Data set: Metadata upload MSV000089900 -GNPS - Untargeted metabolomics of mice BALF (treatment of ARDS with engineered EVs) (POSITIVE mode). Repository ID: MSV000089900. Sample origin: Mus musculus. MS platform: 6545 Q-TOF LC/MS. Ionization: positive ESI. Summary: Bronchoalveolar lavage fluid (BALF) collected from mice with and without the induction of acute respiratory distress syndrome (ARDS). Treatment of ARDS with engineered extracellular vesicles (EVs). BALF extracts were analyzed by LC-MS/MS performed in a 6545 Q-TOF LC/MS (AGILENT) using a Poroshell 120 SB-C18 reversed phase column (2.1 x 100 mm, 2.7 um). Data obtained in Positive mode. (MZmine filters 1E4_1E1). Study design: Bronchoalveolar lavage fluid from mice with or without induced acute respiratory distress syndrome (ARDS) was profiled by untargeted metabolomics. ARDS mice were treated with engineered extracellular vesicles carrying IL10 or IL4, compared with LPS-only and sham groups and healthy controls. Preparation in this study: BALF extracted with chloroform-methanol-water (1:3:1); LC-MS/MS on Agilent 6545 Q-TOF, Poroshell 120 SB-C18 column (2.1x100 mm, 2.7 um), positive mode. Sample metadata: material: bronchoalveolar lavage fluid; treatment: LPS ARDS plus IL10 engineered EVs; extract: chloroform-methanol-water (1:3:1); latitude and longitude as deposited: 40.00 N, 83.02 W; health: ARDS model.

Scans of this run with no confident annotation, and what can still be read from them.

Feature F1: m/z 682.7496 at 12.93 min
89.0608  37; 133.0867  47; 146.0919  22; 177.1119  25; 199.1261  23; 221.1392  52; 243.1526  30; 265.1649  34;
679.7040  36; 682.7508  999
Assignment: No confident match or formula.

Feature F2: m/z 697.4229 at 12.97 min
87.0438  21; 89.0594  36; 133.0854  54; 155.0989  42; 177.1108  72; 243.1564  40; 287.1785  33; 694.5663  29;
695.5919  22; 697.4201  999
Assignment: No annotation.

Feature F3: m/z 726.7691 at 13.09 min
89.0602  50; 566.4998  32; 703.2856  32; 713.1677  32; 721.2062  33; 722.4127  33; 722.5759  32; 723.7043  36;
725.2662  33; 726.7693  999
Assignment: Not annotated.

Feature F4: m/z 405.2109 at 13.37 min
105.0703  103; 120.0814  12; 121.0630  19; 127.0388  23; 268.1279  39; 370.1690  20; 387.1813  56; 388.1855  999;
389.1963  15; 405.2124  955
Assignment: Best ion formula, uncertain: C22H30NO6+. The selected precursor is its M+1 isotope peak.

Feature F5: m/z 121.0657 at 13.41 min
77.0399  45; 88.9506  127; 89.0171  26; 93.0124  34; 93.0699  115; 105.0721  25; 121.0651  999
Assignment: Best ion formula, uncertain: C8H9O+.

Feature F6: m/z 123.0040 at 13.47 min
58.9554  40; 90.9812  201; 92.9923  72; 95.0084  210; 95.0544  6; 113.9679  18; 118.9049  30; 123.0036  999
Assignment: Likely inorganic or metal-containing ion. This scan alone may not settle the call.

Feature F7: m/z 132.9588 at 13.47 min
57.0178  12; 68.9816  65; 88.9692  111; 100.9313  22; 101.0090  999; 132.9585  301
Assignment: Likely inorganic or metal-containing ion. This scan alone may not settle the call.

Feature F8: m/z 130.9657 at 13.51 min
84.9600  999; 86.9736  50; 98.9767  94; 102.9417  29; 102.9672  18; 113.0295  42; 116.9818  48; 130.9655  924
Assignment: Likely inorganic or metal-containing ion. This scan alone may not settle the call.

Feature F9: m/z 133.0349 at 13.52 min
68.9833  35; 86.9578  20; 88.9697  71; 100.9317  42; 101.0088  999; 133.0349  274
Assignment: Likely magnesium adduct ion: MgC3H9O4+. This scan alone may not settle the call.

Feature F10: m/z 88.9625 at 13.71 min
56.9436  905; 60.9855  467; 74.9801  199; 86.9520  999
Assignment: Likely inorganic or metal-containing ion. This scan alone may not settle the call.

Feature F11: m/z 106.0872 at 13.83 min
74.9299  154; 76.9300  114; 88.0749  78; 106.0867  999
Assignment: Best ion formula, uncertain: C4H12NO2+.

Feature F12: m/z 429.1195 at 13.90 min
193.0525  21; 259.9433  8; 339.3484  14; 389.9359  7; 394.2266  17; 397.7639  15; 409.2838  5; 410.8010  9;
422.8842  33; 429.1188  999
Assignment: Best ion formula, uncertain: C22H21O9+. This scan alone may not settle the call.

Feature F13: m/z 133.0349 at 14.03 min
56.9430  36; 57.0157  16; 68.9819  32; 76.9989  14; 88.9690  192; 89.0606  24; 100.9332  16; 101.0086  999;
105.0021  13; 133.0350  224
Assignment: Likely magnesium adduct ion: MgC3H9O4+. This scan alone may not settle the call.

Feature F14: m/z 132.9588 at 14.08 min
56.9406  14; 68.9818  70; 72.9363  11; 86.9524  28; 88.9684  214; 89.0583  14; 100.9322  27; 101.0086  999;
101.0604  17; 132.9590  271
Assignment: Likely inorganic or metal-containing ion. This scan alone may not settle the call.

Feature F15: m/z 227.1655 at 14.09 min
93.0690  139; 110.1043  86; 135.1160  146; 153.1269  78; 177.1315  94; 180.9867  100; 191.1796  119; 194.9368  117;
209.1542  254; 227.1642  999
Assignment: Likely formula C13H22O3 ([M+H]+, ion C13H23O3+).
